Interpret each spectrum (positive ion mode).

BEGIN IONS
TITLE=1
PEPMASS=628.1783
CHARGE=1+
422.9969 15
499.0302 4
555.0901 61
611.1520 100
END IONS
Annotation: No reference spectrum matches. Candidate ion formulas, none certain: C28H32F2NO13+ 0.14. Mass differences fit NH3 to 611.1520. Retention 8.8 min.

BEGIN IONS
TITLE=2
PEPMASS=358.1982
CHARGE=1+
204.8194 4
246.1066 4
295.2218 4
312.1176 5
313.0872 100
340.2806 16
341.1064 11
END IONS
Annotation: Ion formula probably C21H28NO4+. Much of the strong signal is not assigned to this ion. Retention 9.5 min.

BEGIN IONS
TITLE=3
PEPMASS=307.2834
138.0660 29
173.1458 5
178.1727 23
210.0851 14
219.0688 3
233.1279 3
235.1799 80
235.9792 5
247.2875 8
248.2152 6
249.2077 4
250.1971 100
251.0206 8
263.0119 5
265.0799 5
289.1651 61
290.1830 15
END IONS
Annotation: The ion is C18H35N4+. This scan alone may not settle the call. Much of the strong signal is not assigned to this ion. Retention 9.1 min.

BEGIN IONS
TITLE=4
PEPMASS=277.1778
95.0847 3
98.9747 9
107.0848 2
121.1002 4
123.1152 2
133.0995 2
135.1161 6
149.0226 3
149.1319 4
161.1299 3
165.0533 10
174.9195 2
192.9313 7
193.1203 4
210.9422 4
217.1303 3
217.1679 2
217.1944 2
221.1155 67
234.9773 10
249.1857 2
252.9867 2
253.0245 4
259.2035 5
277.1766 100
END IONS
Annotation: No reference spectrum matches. Candidate ion formulas, none certain: C17H25O3+ 0.48. Mass differences fit C4H8 to 221.1155. By mass alone: 149.1319 C11H17+, 135.1161 C10H15+, 121.1002 C9H13+. Retention 10.4 min.

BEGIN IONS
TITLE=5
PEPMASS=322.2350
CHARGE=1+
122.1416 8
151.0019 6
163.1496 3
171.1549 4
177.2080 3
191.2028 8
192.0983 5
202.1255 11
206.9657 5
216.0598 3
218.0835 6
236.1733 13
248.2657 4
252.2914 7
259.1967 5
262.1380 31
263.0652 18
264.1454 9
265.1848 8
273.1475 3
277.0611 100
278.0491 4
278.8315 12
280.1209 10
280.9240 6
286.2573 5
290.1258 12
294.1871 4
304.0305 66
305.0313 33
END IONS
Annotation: Ion formula probably C19H32NO3+. Much of the strong signal is not assigned to this ion. Retention 10.4 min.

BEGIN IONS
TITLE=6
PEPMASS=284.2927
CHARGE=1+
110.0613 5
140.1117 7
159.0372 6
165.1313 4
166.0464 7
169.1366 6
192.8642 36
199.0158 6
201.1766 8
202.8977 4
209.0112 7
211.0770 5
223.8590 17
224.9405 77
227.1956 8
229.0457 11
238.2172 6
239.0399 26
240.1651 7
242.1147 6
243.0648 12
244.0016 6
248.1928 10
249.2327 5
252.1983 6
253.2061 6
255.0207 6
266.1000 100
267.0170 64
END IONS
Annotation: Ion formula probably C18H38NO+. Much of the strong signal is not assigned to this ion. Retention 8.9 min.

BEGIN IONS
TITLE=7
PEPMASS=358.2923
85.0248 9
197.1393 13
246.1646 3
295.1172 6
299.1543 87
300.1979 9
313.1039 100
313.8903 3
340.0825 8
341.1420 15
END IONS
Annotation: The ion is C20H40NO4+. This scan alone may not settle the call. Much of the strong signal is not assigned to this ion. Retention 10.5 min.

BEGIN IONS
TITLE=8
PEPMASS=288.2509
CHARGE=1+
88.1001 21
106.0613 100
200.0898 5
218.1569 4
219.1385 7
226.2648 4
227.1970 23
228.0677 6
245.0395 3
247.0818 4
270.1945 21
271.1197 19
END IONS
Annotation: Ion formula probably C16H34NO3+. Estimated probability 0.84. Retention 9.0 min.

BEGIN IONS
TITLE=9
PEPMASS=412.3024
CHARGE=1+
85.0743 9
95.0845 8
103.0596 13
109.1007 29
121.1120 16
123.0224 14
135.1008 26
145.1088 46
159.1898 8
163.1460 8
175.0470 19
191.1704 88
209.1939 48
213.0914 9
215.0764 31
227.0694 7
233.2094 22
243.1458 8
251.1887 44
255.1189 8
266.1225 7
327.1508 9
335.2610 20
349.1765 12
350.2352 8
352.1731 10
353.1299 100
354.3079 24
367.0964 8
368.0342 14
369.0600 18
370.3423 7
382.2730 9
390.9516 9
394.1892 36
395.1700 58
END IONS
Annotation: Ion formula probably C23H42NO5+. Retention 8.7 min.

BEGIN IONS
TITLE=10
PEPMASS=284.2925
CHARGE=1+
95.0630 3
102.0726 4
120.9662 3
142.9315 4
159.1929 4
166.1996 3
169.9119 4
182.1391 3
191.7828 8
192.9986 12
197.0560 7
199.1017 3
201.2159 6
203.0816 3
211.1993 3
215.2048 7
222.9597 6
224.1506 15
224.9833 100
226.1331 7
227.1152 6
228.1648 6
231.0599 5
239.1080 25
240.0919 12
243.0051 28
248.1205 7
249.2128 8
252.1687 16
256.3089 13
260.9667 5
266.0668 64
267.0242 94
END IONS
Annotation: Ion formula probably C18H38NO+. Much of the strong signal is not assigned to this ion. Retention 10.1 min.

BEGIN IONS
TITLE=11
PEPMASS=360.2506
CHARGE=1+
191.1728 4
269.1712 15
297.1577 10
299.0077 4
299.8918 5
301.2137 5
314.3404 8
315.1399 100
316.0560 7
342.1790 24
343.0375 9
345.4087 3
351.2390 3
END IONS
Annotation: Ion formula probably C22H34NO3+. This scan alone may not settle the call. Much of the strong signal is not assigned to this ion. Retention 9.0 min.

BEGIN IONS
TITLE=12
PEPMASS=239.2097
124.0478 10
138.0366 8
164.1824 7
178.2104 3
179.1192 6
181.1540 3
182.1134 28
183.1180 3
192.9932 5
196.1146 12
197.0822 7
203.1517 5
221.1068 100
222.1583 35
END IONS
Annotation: The ion is C14H27N2O+. This scan alone may not settle the call. Much of the strong signal is not assigned to this ion. Retention 9.0 min.

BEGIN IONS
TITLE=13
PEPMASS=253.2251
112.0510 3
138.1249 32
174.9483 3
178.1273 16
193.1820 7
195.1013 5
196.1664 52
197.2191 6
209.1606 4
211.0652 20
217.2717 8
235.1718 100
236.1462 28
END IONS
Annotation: The ion is C15H29N2O+. This scan alone may not settle the call. Much of the strong signal is not assigned to this ion. Retention 10.3 min.

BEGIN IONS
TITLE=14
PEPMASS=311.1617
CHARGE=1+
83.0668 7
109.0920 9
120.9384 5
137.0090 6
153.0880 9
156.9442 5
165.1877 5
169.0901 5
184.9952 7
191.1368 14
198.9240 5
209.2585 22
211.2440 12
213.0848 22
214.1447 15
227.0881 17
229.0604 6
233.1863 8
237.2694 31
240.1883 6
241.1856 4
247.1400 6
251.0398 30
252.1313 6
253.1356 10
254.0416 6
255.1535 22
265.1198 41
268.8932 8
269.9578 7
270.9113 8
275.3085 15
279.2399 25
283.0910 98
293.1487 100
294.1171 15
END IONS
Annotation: The ion is C20H23O3+. This scan alone may not settle the call. Much of the strong signal is not assigned to this ion. Retention 10.8 min.

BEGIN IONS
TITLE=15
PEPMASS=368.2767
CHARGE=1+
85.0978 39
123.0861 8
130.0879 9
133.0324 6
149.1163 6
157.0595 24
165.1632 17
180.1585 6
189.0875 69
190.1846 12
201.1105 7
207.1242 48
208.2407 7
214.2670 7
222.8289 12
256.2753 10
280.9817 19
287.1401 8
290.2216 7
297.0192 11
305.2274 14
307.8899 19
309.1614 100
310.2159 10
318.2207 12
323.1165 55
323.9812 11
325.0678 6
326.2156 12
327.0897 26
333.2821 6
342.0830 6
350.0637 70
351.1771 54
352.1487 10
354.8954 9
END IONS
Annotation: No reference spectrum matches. Formula: undetermined. By mass alone: 165.1632 C12H21+, 157.0595 C6H9N2O3+, 149.1163 C7H17O3+. Retention 9.1 min.

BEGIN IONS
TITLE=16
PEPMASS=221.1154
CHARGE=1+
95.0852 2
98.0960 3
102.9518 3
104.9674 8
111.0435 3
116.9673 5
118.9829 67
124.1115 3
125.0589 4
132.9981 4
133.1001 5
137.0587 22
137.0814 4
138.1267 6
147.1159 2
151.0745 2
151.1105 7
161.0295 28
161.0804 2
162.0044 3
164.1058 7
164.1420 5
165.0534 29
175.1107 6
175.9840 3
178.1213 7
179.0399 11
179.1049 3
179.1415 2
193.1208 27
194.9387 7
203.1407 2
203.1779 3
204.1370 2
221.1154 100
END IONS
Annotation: Ion formula probably C13H17O3+. Retention 10.4 min.

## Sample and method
Organism: Mus musculus
Method: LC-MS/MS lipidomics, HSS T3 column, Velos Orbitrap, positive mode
Material: lung
Strain: C57BL/6J
Project: Lipidomics reveals dramatic lipid compositional changes in the maturing postnatal lung
